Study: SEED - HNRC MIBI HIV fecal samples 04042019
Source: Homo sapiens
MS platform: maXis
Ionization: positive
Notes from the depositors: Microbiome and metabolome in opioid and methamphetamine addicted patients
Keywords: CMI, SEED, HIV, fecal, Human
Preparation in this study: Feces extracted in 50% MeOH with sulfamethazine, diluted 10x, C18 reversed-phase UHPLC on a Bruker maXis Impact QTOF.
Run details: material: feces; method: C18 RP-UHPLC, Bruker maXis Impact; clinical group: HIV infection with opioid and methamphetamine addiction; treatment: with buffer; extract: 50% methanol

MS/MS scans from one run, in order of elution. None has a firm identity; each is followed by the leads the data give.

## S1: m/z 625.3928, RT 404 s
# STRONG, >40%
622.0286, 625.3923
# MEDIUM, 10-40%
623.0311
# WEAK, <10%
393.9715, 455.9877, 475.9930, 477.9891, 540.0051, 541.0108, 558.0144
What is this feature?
The ion is C32H58NaO10+. This ion alone may not settle the call.

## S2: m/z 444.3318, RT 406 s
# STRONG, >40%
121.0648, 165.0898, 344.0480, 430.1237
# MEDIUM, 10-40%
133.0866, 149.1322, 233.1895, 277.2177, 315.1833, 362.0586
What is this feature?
The ion is C24H46NO6+.

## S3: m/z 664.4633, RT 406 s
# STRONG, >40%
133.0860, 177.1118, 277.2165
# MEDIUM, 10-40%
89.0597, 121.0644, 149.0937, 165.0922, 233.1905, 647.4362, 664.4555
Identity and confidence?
[M+NH4]+ of C34H62O11; a weak lead is Oxtoxynol-10, CC(C)(C)CC(C)(C)c1ccc(OCCOCCOCCOCCOCCOCCOCCOCCOCCOCCO)cc1 or something close to it.
Annotated peaks: 89.0597 C4H9O2+ | 121.0644 C8H9O+ | 133.0860 C6H13O3+ | 177.1118 C8H17O4+ | 233.1905 C16H25O+ | 277.2165 C18H29O2+ | 647.4362 C34H63O11+ loss of NH3 | 664.4555 precursor
Ranked candidates for C34H62O11 [M+NH4]+: Oxtoxynol-10, CC(C)(C)CC(C)(C)c1ccc(OCCOCCOCCOCCOCCOCCOCCOCCOCCOCCO)cc1, p=39% | CCCCCCCCc1ccc(OCCOCCOCCOCCOCCOCCOCCOCCOCCOCCO)cc1, p=6% | CCCCCC(C)(C)c1ccc(OCCOCCOCCOCCOCCOCCOCCOCCOCCOCCO)cc1, p=4% | something else, p=51%

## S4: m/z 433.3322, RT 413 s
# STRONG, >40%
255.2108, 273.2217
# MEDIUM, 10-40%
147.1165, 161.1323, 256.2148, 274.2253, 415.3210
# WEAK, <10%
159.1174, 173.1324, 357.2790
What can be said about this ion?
[M+H]+ of C27H44O4; a weak lead is Barbourgenin, CC1C2C(CC3C4CCC5CC(O)CCC5(C)C4CCC32C)OC12CCC(CO)CO2 or something close to it.
Annotated peaks: 147.1165 C11H15+ | 159.1174 C12H15+ | 161.1323 C12H17+ | 173.1324 C13H17+ | 255.2108 C19H27+ loss of C8H18O4 | 273.2217 C19H29O+ loss of C8H16O3 | 357.2790 C24H37O2+ loss of C3H8O2 | 415.3210 C27H43O3+ loss of H2O

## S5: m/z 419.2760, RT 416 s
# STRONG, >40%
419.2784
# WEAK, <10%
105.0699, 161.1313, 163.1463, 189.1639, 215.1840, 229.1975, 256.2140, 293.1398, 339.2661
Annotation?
Best ion formula, uncertain: C23H40NaO5+. A better scan would help confirm this.

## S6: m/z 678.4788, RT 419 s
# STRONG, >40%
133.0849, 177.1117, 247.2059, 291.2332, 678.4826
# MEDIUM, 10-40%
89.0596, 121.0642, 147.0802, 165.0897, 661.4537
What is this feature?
Best ion formula, uncertain: C35H68NO11+.
Annotated peaks: 89.0596 C4H9O2+ | 121.0642 C8H9O+ | 133.0849 C6H13O3+ | 147.0802 C10H11O+ | 177.1117 C8H17O4+ | 247.2059 C17H27O+ | 661.4537 C35H65O11+ loss of NH3 | 678.4826 precursor

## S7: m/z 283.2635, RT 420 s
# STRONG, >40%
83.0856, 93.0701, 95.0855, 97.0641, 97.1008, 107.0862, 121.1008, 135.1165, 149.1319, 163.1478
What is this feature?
C18H35O2+; most likely C18H34O2 as [M+H]+. No structure assigned. Class: Fatty Acyls.
Annotated peaks: 83.0856 C6H11+ | 93.0701 C7H9+ loss of C11H26O2 | 95.0855 C7H11+ loss of C11H24O2 | 97.0641 C6H9O+ loss of C12H26O | 97.1008 C7H13+ loss of C11H22O2 | 107.0862 C8H11+ loss of C10H24O2 | 121.1008 C9H13+ loss of C9H22O2 | 135.1165 C10H15+ loss of C8H20O2 | 149.1319 C11H17+ loss of C7H18O2

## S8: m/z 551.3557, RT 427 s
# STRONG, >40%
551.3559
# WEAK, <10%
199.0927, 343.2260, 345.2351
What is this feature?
Best ion formula, uncertain: C29H52NaO8+. A better scan would help confirm this.

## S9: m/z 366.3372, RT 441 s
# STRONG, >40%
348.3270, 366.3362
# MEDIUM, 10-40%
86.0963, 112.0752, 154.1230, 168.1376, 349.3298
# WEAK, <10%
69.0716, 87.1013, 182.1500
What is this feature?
Tentatively the lipid FA 18:1;O amide of piperidine (C23H43NO2, [M+H]+).
Annotated peaks: 86.0963 C5H12N+ | 112.0752 C6H10NO+ | 154.1230 C9H16NO+ | 168.1376 C10H18NO+ loss of C13H26O | 348.3270 C23H42NO+ loss of H2O | 366.3362 precursor

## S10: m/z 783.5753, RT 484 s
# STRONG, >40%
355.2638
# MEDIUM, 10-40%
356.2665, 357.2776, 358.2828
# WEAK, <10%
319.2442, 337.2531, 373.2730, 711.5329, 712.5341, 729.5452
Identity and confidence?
[M+H]+ of C48H78O8; a weak lead is CC(CCC(=O)O)C1CCC2C3C(O)CC4CC(OC(=O)CCC(C)C5CCC6C7C(O)CC8CC(O)CCC8(C)C7CC(O)C56C)CCC4(C)C3CCC12C or something close to it.
Annotated peaks: 337.2531 C24H33O+ | 355.2638 C24H35O2+ | 357.2776 C24H37O2+ | 373.2730 C24H37O3+ | 711.5329 C48H71O4+ loss of H8O4 | 729.5452 C48H73O5+ loss of 3 H2O
Ranked candidates for C48H78O8 [M+H]+: CC(CCC(=O)O)C1CCC2C3C(O)CC4CC(OC(=O)CCC(C)C5CCC6C7C(O)CC8CC(O)CCC8(C)C7CC(O)C56C)CCC4(C)C3CCC12C, p=41% | CC(CCC(=O)OC1CCC2(C)C(C1)CC(O)C1C2CC(O)C2(C)C(C(C)CCC(=O)O)CCC12)C1CCC2C3CCC4CC(O)CCC4(C)C3CC(O)C12C, p=12% | CC(CCC(=O)OC1CCC2(C)C(C1)CC(O)C1C2CC(O)C2(C)C(C(C)CCC(=O)O)CCC12)C1CCC2C3C(O)CC4CC(O)CCC4(C)C3CCC12C, p=7% | something else, p=40%

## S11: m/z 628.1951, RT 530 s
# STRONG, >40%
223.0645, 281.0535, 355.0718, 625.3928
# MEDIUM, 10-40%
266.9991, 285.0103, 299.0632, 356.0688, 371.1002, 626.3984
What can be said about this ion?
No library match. Formula: undetermined.

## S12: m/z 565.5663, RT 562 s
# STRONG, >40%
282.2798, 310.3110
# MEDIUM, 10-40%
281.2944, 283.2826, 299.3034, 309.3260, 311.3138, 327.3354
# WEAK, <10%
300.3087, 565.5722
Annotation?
Likely N-[2-(hexadecanoylamino)ethyl]octadecanamide, CCCCCCCCCCCCCCCCCC(=O)NCCNC(=O)CCCCCCCCCCCCCCC or a close isomer (C36H72N2O2, [M+H]+). Class: Fatty Acyls.
Annotated peaks: 281.2944 C18H37N2+ | 282.2798 C18H36NO+ | 309.3260 C20H41N2+ | 310.3110 C20H40NO+ | 565.5722 precursor
Ranked candidates for C36H72N2O2 [M+H]+: N-[2-(hexadecanoylamino)ethyl]octadecanamide, CCCCCCCCCCCCCCCCCC(=O)NCCNC(=O)CCCCCCCCCCCCCCC, p=73% | something else, p=27%

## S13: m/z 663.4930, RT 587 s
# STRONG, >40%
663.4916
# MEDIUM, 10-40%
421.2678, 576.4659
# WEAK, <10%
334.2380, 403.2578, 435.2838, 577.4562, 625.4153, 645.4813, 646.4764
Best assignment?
The ion is C36H68N2NaO7+. Class: Carboxylic acids and derivatives.
Annotated peaks: 334.2380 C20H32NO3+ | 403.2578 C21H36N2NaO4+ | 421.2678 C21H38N2NaO5+ | 435.2838 C22H40N2NaO5+ | 645.4813 C36H66N2NaO6+ loss of H2O | 663.4916 precursor

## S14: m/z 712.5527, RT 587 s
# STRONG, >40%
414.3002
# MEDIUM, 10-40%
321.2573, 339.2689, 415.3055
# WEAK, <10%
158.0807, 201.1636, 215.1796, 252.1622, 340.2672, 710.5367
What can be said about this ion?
[M+H]+ of C44H73NO6; a weak lead is CCCCCC=CCC=CCCCCCCCC(=O)OC1CCC2(C)C(CCC3C2CC(O)C2(C)C(C(C)CCC(=O)NCC(=O)O)CCC32)C1 or something close to it. Class: Steroids and steroid derivatives.
Annotated peaks: 158.0807 C7H12NO3+ | 201.1636 C15H21+ | 215.1796 C16H23+ | 321.2573 C24H33+ | 339.2689 C24H35O+ | 414.3002 C26H40NO3+
Ranked candidates for C44H73NO6 [M+H]+: CCCCCC=CCC=CCCCCCCCC(=O)OC1CCC2(C)C(CCC3C2CC(O)C2(C)C(C(C)CCC(=O)NCC(=O)O)CCC32)C1, p=58% | something else, p=42%

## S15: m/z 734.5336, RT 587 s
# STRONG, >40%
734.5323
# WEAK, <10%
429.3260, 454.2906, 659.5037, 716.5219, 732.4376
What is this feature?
Best ion formula, uncertain: C44H73NNaO6+. A better scan would help confirm this.

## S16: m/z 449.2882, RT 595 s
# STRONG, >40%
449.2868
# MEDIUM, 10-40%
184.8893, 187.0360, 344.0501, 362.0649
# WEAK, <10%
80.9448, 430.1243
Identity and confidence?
Best ion formula, uncertain: C24H42NaO6+. This ion alone may not settle the call.

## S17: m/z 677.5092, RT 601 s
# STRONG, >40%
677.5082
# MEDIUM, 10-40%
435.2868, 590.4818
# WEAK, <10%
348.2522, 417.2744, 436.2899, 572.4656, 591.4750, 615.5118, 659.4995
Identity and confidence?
Best ion formula, uncertain: C37H70N2NaO7+. A better scan would help confirm this.

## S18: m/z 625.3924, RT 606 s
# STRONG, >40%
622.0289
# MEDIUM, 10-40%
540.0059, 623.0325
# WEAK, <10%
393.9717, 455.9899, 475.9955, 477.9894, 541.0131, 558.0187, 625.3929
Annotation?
Best ion formula, uncertain: C32H58NaO10+. This ion alone may not settle the call. Some main peaks are unassigned, so the spectrum may be mixed.

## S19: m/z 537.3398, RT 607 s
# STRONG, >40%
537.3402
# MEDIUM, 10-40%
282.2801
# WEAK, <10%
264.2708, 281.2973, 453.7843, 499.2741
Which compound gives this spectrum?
Best ion formula, uncertain: C28H50NaO8+. This ion alone may not settle the call.

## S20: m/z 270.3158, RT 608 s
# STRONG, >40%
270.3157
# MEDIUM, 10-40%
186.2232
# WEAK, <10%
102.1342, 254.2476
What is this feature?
The ion is C18H40N+.

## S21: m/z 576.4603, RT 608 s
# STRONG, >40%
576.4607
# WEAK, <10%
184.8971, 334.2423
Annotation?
The ion is C33H63NNaO5+. A better scan would help confirm this.

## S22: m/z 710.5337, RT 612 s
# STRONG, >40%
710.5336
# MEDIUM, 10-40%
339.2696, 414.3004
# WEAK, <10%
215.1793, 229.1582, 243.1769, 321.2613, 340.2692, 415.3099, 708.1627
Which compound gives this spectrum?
Best ion formula, uncertain: C44H72NO6+.

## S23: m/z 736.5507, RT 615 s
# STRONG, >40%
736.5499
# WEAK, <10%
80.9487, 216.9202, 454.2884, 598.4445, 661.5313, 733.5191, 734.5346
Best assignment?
Best ion formula, uncertain: C44H75NNaO6+. A better scan would help confirm this.

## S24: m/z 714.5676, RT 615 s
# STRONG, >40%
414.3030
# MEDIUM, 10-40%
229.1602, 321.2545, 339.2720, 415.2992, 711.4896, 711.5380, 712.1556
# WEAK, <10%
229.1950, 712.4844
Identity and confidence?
The ion is C44H76NO6+. A better scan would help confirm this.

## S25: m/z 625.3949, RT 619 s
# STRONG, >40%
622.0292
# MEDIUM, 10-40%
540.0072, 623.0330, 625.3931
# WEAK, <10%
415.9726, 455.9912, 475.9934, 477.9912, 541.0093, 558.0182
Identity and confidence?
Best ion formula, uncertain: C32H58NaO10+. This ion alone may not settle the call. Some main peaks are unassigned, so the spectrum may be mixed.

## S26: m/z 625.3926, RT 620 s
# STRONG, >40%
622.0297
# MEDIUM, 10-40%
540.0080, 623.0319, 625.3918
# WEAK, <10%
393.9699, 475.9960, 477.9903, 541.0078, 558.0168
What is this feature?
Best ion formula, uncertain: C32H58NaO10+. This ion alone may not settle the call. Some main peaks are unassigned, so the spectrum may be mixed.

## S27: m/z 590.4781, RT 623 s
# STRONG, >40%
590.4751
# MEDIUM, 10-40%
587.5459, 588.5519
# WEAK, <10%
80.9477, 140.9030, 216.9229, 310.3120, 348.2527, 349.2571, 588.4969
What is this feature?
Best ion formula, uncertain: C34H65NNaO5+.

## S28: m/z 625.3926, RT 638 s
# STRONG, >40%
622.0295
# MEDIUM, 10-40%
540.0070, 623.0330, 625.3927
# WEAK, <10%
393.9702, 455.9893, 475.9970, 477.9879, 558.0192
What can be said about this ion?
Best ion formula, uncertain: C32H58NaO10+. This ion alone may not settle the call. Some main peaks are unassigned, so the spectrum may be mixed.

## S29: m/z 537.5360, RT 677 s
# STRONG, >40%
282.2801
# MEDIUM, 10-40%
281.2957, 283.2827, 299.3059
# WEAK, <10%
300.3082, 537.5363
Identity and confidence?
The ion is C34H69N2O2+.

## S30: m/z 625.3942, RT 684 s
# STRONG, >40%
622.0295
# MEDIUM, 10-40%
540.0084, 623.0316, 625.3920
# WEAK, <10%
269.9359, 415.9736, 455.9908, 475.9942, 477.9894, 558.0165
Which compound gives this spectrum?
Best ion formula, uncertain: C32H58NaO10+. This ion alone may not settle the call. Some main peaks are unassigned, so the spectrum may be mixed.
